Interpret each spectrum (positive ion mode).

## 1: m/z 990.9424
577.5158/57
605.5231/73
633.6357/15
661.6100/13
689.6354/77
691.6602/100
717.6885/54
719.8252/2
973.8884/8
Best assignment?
The ion is C63H124NO6+. A better scan would help confirm this. Elutes at 1906 s.

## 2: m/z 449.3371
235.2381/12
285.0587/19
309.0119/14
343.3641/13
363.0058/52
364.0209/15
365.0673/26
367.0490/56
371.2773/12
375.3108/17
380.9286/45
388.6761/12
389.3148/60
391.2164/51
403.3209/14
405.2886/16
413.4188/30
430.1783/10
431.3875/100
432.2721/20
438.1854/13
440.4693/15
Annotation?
Ion formula probably C26H45N2O4+. A better scan would help confirm this. Much of the strong signal is not assigned to this ion. Elutes at 1964 s.

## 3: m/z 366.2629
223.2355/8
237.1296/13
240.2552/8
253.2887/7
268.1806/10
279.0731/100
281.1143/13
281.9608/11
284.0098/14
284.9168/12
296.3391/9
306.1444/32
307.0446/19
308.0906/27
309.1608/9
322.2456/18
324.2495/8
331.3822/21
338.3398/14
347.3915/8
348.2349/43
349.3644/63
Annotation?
Ion formula probably C21H36NO4+. Much of the strong signal is not assigned to this ion. Elutes at 1944 s.

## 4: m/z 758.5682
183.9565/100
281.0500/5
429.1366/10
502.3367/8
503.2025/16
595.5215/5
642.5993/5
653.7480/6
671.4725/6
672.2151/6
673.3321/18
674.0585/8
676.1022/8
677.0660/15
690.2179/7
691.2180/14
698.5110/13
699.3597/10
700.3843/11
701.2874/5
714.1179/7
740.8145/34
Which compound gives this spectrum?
Ion formula probably C42H81NO8P+. Elutes at 1962 s.

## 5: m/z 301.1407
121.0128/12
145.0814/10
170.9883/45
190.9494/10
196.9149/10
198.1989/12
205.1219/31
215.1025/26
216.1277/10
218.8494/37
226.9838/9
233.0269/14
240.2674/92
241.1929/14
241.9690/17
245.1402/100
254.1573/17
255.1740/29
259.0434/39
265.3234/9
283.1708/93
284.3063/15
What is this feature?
Ion formula probably C16H22NaO4+. A better scan would help confirm this. Much of the strong signal is not assigned to this ion. Elutes at 1941 s.

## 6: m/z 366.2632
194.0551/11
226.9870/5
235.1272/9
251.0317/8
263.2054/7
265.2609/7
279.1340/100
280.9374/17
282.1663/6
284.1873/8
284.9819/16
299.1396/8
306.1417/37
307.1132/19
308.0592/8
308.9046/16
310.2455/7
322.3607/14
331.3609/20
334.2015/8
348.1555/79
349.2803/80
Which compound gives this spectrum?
Ion formula probably C21H36NO4+. A better scan would help confirm this. Much of the strong signal is not assigned to this ion. Elutes at 1915 s.

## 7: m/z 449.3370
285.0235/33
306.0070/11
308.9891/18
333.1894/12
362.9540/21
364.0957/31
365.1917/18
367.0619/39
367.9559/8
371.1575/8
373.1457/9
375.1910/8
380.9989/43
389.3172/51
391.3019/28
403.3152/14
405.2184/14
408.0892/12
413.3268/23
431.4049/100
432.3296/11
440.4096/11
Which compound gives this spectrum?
Ion formula probably C26H45N2O4+. A better scan would help confirm this. Much of the strong signal is not assigned to this ion. Elutes at 1928 s.

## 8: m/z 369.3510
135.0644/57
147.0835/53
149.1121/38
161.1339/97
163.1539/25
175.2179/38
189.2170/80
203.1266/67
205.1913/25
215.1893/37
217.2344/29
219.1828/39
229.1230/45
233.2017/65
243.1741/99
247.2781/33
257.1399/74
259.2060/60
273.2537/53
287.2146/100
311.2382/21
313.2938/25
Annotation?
The ion is C27H45+. A better scan would help confirm this. Much of the strong signal is not assigned to this ion. Elutes at 1912 s.

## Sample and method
Mass spectrometer: LTQ Velos ETD
Method: LC-MS/MS lipidomics positive mode
Run type: pooled QC
Study: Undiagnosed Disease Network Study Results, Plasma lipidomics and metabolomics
